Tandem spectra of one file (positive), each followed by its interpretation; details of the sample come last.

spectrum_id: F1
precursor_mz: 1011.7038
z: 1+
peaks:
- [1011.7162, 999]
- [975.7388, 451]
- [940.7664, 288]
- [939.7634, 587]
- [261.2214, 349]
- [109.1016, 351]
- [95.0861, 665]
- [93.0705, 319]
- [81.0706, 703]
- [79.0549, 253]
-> Small ions: 109.1016 C8H13+, 95.0861 C7H11+, 93.0705 C7H9+, 81.0706 C6H9+, 79.0549 C6H7+. No formula scored well. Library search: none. Eluted at 911 s.

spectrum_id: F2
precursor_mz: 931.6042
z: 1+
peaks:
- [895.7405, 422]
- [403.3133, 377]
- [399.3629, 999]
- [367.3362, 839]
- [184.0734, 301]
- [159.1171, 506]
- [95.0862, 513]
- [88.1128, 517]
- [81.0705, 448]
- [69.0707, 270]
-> Small ions: 159.1171 C12H15+, 95.0862 C7H11+, 88.1128 C5H14N+, 81.0705 C6H9+, 69.0707 C5H9+. No formula scored well. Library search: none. Eluted at 911 s.

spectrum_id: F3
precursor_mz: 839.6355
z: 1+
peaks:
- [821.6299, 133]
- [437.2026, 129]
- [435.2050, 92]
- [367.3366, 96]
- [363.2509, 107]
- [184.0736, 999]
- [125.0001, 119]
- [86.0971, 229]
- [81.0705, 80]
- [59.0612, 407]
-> Neutral losses: H2O to 821.6299. Small ions: 86.0971 C5H12N+, 81.0705 C6H9+, 59.0612 C2H7N2+. No formula scored well. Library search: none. Eluted at 910 s.

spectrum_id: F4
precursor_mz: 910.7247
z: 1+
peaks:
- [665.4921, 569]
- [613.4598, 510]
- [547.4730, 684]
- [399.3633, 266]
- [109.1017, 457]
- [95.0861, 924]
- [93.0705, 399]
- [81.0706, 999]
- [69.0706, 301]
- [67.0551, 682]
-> Small ions: 109.1017 C8H13+, 95.0861 C7H11+, 93.0705 C7H9+, 81.0706 C6H9+, 69.0706 C5H9+, 67.0551 C5H7+. No formula scored well. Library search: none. Eluted at 911 s.

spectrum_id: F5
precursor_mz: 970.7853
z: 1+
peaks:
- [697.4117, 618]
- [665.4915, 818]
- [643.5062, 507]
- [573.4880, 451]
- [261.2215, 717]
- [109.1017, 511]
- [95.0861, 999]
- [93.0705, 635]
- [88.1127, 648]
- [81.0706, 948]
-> Tentative composition C63H104NO6+. Eluted at 910 s.
Assigned peaks: 81.0706 C6H9+; 93.0705 C7H9+; 95.0861 C7H11+; 109.1017 C8H13+; 261.2215 C18H29O+; 573.4880 C37H65O4+

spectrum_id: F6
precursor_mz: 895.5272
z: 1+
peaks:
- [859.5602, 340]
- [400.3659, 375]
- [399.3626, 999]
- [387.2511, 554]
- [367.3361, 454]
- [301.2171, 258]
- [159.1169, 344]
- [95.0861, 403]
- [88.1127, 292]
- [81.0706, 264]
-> Small ions: 159.1169 C12H15+, 95.0861 C7H11+, 88.1127 C5H14N+, 81.0706 C6H9+. No formula scored well. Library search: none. Eluted at 911 s.

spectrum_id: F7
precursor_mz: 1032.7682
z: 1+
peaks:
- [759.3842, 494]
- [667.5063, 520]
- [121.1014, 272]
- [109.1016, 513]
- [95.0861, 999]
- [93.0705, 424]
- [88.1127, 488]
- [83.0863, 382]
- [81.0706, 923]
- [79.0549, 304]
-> Small ions: 121.1014 C9H13+, 109.1016 C8H13+, 95.0861 C7H11+, 93.0705 C7H9+, 88.1127 C5H14N+, 83.0863 C6H11+, 81.0706 C6H9+, 79.0549 C6H7+. No formula scored well. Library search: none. Eluted at 912 s.

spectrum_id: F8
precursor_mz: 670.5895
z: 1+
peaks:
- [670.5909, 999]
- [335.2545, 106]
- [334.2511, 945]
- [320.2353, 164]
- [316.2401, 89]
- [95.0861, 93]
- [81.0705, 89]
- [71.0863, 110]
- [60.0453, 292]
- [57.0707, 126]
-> Small ions: 95.0861 C7H11+, 81.0705 C6H9+, 71.0863 C5H11+, 60.0453 C2H6NO+, 57.0707 C4H9+. No formula scored well. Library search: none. Eluted at 911 s.

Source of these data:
Source: Homo sapiens
MS platform: Q-Exactive
Preparation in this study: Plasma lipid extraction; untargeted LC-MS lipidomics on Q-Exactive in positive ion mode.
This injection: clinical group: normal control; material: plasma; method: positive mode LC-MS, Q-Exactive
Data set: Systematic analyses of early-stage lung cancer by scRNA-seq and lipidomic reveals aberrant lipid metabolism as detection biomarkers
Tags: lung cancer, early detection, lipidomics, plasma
